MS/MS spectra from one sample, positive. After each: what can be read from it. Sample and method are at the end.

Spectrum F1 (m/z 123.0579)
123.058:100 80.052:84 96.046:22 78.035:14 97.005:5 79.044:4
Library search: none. No formula scored well. Losses from the precursor: HCN to 96.046, HNCO to 80.052. Small ions: 78.035 C5H4N+. RT 1.0 min.

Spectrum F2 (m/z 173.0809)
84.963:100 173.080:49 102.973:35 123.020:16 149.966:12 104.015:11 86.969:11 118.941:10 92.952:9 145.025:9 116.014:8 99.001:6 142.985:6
Tentative composition C8H13O4+. This scan alone may not settle the call. Some main peaks are unassigned, so the spectrum may be mixed. RT 1.2 min.

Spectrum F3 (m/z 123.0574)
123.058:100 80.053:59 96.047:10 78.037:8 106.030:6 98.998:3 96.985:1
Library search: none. No formula scored well. Losses from the precursor: HCN to 96.047, CH3NO to 78.037. RT 1.3 min.

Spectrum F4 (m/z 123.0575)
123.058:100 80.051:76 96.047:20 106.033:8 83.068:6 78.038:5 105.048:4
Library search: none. No formula scored well. Losses from the precursor: HCN to 96.047, HNCO to 80.051. RT 1.1 min.

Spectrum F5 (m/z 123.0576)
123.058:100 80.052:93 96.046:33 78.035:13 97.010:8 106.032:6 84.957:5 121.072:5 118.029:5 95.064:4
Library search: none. No formula scored well. Losses from the precursor: HCN to 96.046, HNCO to 80.052, CH3NO to 78.035. RT 1.2 min.

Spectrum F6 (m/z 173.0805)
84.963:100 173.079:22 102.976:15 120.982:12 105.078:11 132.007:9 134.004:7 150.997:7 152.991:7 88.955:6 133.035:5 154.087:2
Reads as inorganic or metal-containing ion. RT 1.1 min.

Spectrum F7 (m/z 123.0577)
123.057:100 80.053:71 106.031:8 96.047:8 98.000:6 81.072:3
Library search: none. No formula scored well. Losses from the precursor: NH3 to 106.031, HCN to 96.047, HNCO to 80.053. RT 1.1 min.

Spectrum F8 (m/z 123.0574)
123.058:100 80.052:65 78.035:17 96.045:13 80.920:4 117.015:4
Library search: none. No formula scored well. Losses from the precursor: HCN to 96.045, HNCO to 80.052, CH3NO to 78.035. RT 1.0 min.

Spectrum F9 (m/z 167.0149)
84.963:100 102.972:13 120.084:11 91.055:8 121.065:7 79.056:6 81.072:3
Reads as inorganic or metal-containing ion. This scan alone may not settle the call. RT 1.2 min.

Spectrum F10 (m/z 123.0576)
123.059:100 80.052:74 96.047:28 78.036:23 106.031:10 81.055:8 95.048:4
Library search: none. No formula scored well. Losses from the precursor: NH3 to 106.031, HCN to 96.047, HNCO to 80.052, CH3NO to 78.036. RT 1.2 min.

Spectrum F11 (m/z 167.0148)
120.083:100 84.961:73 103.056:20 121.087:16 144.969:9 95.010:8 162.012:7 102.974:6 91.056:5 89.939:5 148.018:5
Reads as inorganic or metal-containing ion. This scan alone may not settle the call. RT 1.1 min.

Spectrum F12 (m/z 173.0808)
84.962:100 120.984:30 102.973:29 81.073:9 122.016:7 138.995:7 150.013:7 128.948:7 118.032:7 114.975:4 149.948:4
Reads as inorganic or metal-containing ion. RT 1.2 min.

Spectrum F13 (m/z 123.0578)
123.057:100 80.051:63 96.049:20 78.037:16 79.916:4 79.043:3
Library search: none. No formula scored well. Losses from the precursor: HNCO to 80.051, CH3NO to 78.037. RT 1.0 min.

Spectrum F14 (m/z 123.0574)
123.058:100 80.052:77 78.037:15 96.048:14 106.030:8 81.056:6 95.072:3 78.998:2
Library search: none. No formula scored well. Losses from the precursor: HCN to 96.048, HNCO to 80.052. RT 1.1 min.

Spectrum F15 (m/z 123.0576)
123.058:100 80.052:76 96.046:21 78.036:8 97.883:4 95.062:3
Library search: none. No formula scored well. Losses from the precursor: HCN to 96.046, HNCO to 80.052, CH3NO to 78.036. Small ions: 96.046 C5H6NO+. RT 1.4 min.

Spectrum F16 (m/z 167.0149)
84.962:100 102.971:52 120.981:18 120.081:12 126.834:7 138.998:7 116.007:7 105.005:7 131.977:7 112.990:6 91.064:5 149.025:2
Reads as inorganic or metal-containing ion. RT 1.3 min.

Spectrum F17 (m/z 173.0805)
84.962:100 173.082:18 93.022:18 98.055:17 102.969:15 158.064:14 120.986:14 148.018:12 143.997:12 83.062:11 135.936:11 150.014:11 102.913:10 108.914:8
Tentative composition C8H13O4+. This scan alone may not settle the call. Some main peaks are unassigned, so the spectrum may be mixed. RT 1.1 min.

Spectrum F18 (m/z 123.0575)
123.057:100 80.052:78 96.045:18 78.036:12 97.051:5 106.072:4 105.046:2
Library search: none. No formula scored well. Losses from the precursor: HNCO to 80.052, CH3NO to 78.036. RT 1.2 min.

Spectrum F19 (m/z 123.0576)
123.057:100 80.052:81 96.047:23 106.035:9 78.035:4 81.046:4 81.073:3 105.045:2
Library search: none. No formula scored well. Losses from the precursor: HCN to 96.047, HNCO to 80.052. RT 1.1 min.

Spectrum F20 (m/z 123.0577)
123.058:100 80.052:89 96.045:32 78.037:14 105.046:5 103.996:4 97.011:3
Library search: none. No formula scored well. Losses from the precursor: HNCO to 80.052, CH3NO to 78.037. RT 1.3 min.

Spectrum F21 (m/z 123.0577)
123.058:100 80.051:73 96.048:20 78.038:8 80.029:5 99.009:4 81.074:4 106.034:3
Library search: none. No formula scored well. Losses from the precursor: HCN to 96.048, HNCO to 80.051. RT 1.2 min.

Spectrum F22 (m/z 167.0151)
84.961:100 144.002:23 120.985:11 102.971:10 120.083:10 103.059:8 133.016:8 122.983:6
Reads as inorganic or metal-containing ion. RT 1.2 min.

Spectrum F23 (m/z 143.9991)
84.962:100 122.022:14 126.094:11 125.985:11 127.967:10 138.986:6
Reads as inorganic or metal-containing ion. This scan alone may not settle the call. RT 1.3 min.

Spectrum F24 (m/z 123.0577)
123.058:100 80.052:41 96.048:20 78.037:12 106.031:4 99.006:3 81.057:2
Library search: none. No formula scored well. Losses from the precursor: HCN to 96.048, HNCO to 80.052, CH3NO to 78.037. RT 1.3 min.

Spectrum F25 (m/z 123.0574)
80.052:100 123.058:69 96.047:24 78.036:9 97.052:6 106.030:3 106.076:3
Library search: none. No formula scored well. Losses from the precursor: HCN to 96.047, HNCO to 80.052. RT 1.4 min.

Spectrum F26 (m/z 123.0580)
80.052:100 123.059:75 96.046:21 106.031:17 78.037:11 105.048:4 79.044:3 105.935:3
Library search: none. No formula scored well. Losses from the precursor: NH3 to 106.031, HCN to 96.046, HNCO to 80.052, CH3NO to 78.037. RT 1.4 min.

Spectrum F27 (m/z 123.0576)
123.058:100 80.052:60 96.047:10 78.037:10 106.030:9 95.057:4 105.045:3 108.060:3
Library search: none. No formula scored well. Losses from the precursor: HCN to 96.047, HNCO to 80.052, CH3NO to 78.037. RT 0.9 min.

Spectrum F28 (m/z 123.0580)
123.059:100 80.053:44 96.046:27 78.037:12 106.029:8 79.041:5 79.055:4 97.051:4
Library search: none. No formula scored well. Losses from the precursor: HCN to 96.046, HNCO to 80.053, CH3NO to 78.037. Small ions: 79.055 C6H7+. RT 1.3 min.

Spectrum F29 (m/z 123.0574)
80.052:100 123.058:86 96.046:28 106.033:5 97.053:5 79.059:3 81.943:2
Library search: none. No formula scored well. Losses from the precursor: HCN to 96.046, HNCO to 80.052. RT 1.3 min.

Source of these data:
Sample origin: Mus musculus
Mass spectrometer: maXis
Run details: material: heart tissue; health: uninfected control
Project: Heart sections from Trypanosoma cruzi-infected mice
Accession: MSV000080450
